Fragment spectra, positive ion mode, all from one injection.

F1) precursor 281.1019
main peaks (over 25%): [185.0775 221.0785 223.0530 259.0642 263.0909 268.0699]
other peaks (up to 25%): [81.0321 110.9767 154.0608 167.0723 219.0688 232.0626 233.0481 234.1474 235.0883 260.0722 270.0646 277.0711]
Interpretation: Neutral losses: H2O to 263.0909. Tentative composition C14H17O6+. A better scan would help confirm this. Much of the strong signal is not assigned to this ion. Eluted at 2.0 min.

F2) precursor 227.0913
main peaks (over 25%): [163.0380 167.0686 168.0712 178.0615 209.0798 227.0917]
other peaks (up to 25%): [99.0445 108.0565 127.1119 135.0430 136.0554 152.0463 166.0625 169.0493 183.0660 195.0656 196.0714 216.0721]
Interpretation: Neutral losses: H2O to 209.0798, CH4O to 195.0656. Ion formula C11H15O5+; adduct and structure open. Estimated probability 0.95. Eluted at 2.0 min.

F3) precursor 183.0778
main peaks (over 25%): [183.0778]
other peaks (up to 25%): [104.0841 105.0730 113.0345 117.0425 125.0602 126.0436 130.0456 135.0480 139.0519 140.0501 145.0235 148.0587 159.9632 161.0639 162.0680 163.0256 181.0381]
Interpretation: Tentative composition C6H16O4P+. A better scan would help confirm this. Eluted at 2.1 min.

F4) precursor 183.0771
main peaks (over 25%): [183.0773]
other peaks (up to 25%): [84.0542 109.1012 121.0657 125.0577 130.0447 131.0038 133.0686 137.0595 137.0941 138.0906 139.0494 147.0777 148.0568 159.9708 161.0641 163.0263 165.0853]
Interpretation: Tentative composition C6H16O4P+. A better scan would help confirm this. Eluted at 2.1 min.

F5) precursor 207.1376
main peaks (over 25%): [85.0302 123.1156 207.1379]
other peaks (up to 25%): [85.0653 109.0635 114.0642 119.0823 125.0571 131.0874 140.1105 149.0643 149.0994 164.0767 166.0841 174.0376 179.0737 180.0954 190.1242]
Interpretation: Tentative composition C13H19O2+. Eluted at 2.1 min.

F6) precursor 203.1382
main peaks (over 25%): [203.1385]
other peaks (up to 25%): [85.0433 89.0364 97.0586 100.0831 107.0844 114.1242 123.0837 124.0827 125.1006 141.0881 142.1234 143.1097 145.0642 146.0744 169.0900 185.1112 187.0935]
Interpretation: Ion formula C9H19N2O3+; adduct and structure open. A better scan would help confirm this. Eluted at 2.1 min.

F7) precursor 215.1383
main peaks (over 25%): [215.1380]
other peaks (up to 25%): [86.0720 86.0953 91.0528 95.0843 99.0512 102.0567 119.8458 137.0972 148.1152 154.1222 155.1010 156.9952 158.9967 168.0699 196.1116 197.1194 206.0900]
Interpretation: Neutral losses: C5H7NO3 to 86.0953. Tentative composition C10H19N2O3+. A better scan would help confirm this. Eluted at 2.1 min.

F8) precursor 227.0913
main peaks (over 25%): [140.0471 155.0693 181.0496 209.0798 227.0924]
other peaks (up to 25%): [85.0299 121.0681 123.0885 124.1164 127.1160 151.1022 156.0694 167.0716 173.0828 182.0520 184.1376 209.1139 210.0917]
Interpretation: Neutral losses: H2O to 209.0798, C2H6O to 181.0496. Ranked ion formulas (unconfirmed): C11H15O5+ 0.95. The first would be C11H14O5 as [M+H]+. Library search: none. Eluted at 2.1 min.

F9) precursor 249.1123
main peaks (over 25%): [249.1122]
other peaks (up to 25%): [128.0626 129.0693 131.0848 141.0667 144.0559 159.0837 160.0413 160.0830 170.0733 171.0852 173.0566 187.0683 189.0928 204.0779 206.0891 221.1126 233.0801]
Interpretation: Assigned ions: 131.0848 C10H11+, 129.0693 C10H9+. Tentative composition C14H17O4+. Eluted at 2.2 min.

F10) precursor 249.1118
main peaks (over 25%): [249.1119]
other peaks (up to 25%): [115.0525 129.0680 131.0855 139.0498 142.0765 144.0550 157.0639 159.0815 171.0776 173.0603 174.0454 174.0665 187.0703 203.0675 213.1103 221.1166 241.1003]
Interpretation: Neutral losses: CO to 221.1166. Fragments: 221.1166 C13H17O3+, 157.0639 C11H9O+, 131.0855 C10H11+. Ion formula C14H17O4+; adduct and structure open. Eluted at 2.2 min.

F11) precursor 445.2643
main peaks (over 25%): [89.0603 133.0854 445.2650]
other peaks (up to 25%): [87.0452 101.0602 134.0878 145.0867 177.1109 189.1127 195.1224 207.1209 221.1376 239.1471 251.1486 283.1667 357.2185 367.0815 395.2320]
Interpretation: Ion C19H41O11+, likely [M+H]+ of C19H40O11; structure open. Estimated probability 0.83. Eluted at 2.3 min.
Chance of each structure for C19H40O11 [M+H]+: OCCOCCOCCOCCOCCOCCOCCOCCOCCOCO, p=38% | OCCOCCOCCOCC(COCCOCCOCCO)OCCOCCO, p=11% | COC(O)COCCOCCOCCOCCOCCOCCOCCOCCO, p=8% | not listed, p=43%

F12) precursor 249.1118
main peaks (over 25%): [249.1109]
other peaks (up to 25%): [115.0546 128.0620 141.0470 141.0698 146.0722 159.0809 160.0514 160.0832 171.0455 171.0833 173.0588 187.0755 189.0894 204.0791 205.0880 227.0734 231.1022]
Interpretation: Neutral losses: C2H4O2 to 189.0894. Ion formula C14H17O4+; adduct and structure open. Eluted at 2.3 min.

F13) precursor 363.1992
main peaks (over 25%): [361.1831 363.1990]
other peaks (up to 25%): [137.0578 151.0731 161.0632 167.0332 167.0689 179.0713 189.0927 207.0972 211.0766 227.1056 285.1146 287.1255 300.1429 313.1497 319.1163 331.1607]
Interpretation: Tentative composition C15H32NaO8+. This ion alone may not settle the call. Eluted at 2.3 min.

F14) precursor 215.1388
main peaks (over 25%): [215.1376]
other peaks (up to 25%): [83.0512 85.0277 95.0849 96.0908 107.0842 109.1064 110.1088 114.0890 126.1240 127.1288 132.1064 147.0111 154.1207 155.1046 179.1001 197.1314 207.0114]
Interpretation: Tentative composition C10H19N2O3+. Eluted at 2.3 min.

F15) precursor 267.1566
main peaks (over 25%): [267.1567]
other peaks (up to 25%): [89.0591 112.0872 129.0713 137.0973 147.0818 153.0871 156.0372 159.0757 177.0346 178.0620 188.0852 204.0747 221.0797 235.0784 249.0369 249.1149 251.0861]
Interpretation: Tentative composition C13H24NaO4+. A better scan would help confirm this. Eluted at 2.3 min.
